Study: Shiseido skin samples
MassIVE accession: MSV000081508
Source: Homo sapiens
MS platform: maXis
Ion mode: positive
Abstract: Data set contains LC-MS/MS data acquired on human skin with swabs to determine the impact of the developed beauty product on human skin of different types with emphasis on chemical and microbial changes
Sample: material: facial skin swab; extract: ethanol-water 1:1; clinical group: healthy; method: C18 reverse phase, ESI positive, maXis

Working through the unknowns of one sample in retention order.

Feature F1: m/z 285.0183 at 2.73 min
(92.047 57)
(108.043 432) "C6H6NO+"
(139.108 35)
(155.982 56)
(156.010 964) "C6H6NO2S+"
(156.052 53)
(157.014 101)
(157.088 37)
(161.057 70)
(209.064 30)
(239.071 53)
(240.161 58)
(245.069 39)
(249.144 58)
(258.027 33)
(267.237 33)
(283.148 40)
(285.020 999) "C10H10ClN4O2S+ precursor"
Assignment: [M+H]+ of C10H9ClN4O2S; a weak lead is Sulfaclozine, Nc1ccc(S(=O)(=O)Nc2cncc(Cl)n2)cc1 or something close to it. Likely class: Benzene and substituted derivatives. (p = 0.60).
Structure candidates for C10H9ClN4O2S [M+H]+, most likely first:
  Sulfachloropyridazine, Nc1ccc(S(=O)(=O)Nc2ccc(Cl)nn2)cc1: 30%
  Sulfaclozine, Nc1ccc(S(=O)(=O)Nc2cncc(Cl)n2)cc1: 18%
  other: 52%

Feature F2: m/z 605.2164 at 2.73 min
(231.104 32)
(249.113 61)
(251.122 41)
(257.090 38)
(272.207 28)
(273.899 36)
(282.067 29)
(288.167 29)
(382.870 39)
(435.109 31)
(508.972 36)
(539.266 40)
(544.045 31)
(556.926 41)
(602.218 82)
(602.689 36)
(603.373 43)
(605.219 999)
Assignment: Tentative composition C28H38NaO13+. A better scan would help confirm this.

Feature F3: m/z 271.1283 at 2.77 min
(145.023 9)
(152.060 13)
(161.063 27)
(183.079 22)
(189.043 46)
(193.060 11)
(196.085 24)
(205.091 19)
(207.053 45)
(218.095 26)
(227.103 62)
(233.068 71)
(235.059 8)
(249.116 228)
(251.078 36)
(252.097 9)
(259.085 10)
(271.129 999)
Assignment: Probably not a sample metabolite as such: calcium adduct ion, CaC9H24N2O3Na+. (p = 0.55)

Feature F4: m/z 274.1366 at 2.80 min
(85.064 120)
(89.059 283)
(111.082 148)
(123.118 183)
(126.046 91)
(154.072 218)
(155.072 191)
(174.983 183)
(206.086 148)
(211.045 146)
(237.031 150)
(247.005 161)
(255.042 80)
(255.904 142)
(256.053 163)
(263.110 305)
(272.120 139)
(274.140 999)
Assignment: Low-mass fragments fit 111.082 C7H11O+, 89.059 C4H9O2+. Often a marker: 89.059 (polyethylene glycol unit); isomers are possible.

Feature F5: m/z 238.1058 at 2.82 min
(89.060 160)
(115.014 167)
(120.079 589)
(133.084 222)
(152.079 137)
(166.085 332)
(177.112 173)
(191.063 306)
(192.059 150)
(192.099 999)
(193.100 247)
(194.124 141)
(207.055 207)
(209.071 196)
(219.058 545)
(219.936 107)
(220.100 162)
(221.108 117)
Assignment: Tentative composition C12H16NO4+.

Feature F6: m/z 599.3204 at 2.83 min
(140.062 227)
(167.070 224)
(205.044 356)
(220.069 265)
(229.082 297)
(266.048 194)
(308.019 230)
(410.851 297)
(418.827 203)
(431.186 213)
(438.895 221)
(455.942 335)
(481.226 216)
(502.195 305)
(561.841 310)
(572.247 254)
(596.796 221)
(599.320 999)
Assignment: Tentative composition C25H52NaO14+. This ion alone may not settle the call. Much of the strong signal is not assigned to this ion.

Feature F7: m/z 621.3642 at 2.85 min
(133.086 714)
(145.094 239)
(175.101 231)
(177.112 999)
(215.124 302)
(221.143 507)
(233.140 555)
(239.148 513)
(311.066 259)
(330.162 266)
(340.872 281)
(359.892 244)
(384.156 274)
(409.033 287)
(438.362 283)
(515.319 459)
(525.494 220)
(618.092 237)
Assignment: Tentative composition C27H57O15+. This ion alone may not settle the call.

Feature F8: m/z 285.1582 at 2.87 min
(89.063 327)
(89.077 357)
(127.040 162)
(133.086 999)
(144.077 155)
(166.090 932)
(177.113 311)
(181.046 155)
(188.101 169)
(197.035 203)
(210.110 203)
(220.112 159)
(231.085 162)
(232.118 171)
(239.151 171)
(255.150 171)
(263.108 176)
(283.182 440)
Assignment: Tentative composition C17H21N2O2+. A better scan would help confirm this. Much of the strong signal is not assigned to this ion.

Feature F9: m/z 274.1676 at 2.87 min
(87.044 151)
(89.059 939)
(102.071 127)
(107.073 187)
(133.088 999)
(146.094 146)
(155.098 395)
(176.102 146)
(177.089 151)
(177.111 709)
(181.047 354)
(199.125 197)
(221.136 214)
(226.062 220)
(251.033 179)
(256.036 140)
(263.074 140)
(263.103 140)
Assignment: Low-mass fragments fit 87.044 C4H7O2+.

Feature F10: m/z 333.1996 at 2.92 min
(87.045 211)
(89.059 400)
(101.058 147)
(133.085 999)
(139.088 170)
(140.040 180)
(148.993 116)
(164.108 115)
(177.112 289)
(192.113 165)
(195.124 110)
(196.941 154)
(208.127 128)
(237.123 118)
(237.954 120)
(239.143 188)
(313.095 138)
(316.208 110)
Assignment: Low-mass fragments fit 89.059 C4H9O2+, 87.045 C4H7O2+. Often a marker: 89.059 (polyethylene glycol unit); isomers are possible.

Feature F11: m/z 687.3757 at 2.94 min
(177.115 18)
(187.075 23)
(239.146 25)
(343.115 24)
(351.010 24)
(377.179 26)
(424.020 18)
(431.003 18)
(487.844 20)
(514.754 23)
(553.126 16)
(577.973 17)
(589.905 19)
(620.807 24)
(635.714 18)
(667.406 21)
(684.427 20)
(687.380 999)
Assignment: Tentative composition C29H60NaO16+. This ion alone may not settle the call.

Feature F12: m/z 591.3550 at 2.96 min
(89.060 188) "C4H9O2+ (*CCOCCO)"
(133.086 330) "C6H13O3+ (*CCOCCOCCO)"
(134.091 39)
(175.091 34)
(177.111 358) "C8H17O4+ (*CCOCCOCCOCCO)"
(178.119 31)
(221.136 130)
(223.155 32) "C10H23O5+ (*CCOCCOCCOCCOCCO)"
(239.151 57) "C10H23O6+ (*OCCOCCOCCOCCOCCO)"
(265.165 113) "C12H25O6+ (*CCOCCOCCOCCOCCOCCO)"
(283.178 61) "C12H27O7+ (*OCCOCCOCCOCCOCCOCCO)"
(371.229 35) "C16H35O9+ (*OCCOCCOCCOCCOCCOCCOCCOCCO)"
(398.245 37)
(409.380 31)
(504.316 41)
(547.327 66) "C24H51O13+ (loss of C2H4O)"
(548.352 41)
(591.359 999) "C26H55O14+ precursor"
Assignment: Likely HO-PEG13-OH, OCCOCCOCCOCCOCCOCCOCCOCCOCCOCCOCCOCCOCCO (C26H54O14, [M+H]+). Likely class: Organooxygen compounds. (p = 0.85).
Structure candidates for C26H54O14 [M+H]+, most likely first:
  HO-PEG13-OH, OCCOCCOCCOCCOCCOCCOCCOCCOCCOCCOCCOCCOCCO: 85%
  other: 15%

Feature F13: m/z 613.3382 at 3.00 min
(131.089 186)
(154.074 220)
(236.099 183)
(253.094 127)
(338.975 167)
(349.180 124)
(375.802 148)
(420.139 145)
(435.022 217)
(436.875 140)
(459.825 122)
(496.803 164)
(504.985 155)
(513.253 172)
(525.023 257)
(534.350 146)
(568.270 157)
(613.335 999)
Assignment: Tentative composition C26H54NaO14+. This ion alone may not settle the call. Much of the strong signal is not assigned to this ion.

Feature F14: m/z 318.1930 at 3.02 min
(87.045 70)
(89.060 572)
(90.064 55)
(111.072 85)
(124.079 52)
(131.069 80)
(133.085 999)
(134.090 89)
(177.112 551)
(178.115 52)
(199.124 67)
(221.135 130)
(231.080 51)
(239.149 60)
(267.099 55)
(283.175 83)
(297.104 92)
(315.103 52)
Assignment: Low-mass fragments fit 89.060 C4H9O2+, 87.045 C4H7O2+. Often a marker: 89.060 (polyethylene glycol unit); isomers are possible.

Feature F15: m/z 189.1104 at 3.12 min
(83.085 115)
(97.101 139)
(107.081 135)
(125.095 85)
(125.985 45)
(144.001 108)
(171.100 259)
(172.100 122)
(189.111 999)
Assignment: Tentative composition C9H17O4+. A better scan would help confirm this.

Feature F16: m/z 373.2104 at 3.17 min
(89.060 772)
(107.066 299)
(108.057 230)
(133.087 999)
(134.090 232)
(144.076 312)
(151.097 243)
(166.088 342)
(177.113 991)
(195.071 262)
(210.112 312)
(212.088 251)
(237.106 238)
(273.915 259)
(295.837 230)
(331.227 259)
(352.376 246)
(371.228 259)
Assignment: Tentative composition C15H33O10+. A better scan would help confirm this. Much of the strong signal is not assigned to this ion.

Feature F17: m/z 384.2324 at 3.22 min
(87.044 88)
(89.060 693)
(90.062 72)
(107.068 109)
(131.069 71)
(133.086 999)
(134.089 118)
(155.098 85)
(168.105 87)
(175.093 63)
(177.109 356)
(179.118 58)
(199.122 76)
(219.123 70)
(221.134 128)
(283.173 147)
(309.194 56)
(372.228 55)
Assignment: Low-mass fragments fit 89.060 C4H9O2+, 87.044 C4H7O2+. Often a marker: 89.060 (polyethylene glycol unit); isomers are possible.

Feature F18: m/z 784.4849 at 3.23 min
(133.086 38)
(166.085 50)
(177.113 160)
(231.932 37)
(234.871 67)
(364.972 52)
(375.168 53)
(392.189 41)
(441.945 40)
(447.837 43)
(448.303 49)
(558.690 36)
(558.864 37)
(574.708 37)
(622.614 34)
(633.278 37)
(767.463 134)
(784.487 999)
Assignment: Tentative composition C34H74NO18+. A better scan would help confirm this.

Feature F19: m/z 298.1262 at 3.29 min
(91.057 12)
(93.070 23) "C7H9+"
(95.085 107) "C7H11+"
(113.023 22) "C5H5O3+"
(123.077 13)
(139.077 12) "C8H11O2+"
(140.031 24)
(158.047 22)
(172.058 55)
(173.065 12)
(206.117 29) "C12H16NO2+ (loss of C2H4O4)"
(234.111 33) "C13H16NO3+ (loss of CH2O2 + H2O)"
(252.121 273) "C13H18NO4+ (loss of CH2O2)"
(253.125 22)
(254.141 23) "C13H20NO4+ (loss of CO2)"
(277.096 11)
(280.119 46) "C14H18NO5+ (loss of H2O)"
(298.127 999) "C14H20NO6+ precursor"
Assignment: Tentative composition C14H20NO6+. (p = 0.51)

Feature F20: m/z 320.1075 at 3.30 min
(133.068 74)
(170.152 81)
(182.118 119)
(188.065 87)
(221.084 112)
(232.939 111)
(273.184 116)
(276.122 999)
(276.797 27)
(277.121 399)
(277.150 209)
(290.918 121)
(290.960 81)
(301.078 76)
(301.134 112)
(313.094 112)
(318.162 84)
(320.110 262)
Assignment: Tentative composition C14H19NNaO6+. A better scan would help confirm this.

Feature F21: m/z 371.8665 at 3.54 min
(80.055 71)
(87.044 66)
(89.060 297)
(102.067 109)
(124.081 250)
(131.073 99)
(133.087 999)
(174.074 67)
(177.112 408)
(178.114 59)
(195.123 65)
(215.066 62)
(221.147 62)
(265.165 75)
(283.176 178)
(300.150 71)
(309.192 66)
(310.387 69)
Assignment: Low-mass fragments fit 89.060 C4H9O2+, 87.044 C4H7O2+. Often a marker: 89.060 (polyethylene glycol unit); isomers are possible.

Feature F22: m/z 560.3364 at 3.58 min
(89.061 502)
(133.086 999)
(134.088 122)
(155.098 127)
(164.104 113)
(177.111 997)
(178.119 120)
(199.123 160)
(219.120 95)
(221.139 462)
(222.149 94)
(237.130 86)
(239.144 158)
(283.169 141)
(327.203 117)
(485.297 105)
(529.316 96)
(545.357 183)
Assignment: Low-mass fragments fit 89.061 C4H9O2+. Often a marker: 89.061 (polyethylene glycol unit); isomers are possible. Formula candidates: C28H51NO8P+ (score 0.18, explains 88%).

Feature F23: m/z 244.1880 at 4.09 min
(121.099 84)
(163.148 111) "C12H19+ (loss of CH7NO3)"
(173.132 34)
(174.134 60)
(175.997 107)
(180.173 172) "C12H22N+ (loss of CH2O2 + H2O)"
(191.148 170)
(198.172 87)
(208.179 42)
(226.179 999) "C13H24NO2+ (loss of H2O)"
(227.182 114)
(227.228 27)
(244.192 113) "C13H26NO3+ precursor"
Assignment: C13H26NO3+; most likely C13H25NO3 as [M+H]+. No structure assigned. A better scan would help confirm this. (p = 0.90)

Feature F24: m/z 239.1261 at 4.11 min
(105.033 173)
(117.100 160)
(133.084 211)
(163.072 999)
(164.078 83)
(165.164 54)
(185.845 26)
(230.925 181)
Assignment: The ion is C13H19O4+. A better scan would help confirm this. Much of the strong signal is not assigned to this ion.

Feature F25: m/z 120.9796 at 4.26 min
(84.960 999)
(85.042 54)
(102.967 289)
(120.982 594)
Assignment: Probably not a sample metabolite as such: calcium adduct ion, CaCH5O4+. A better scan would help confirm this. (p = 0.80)
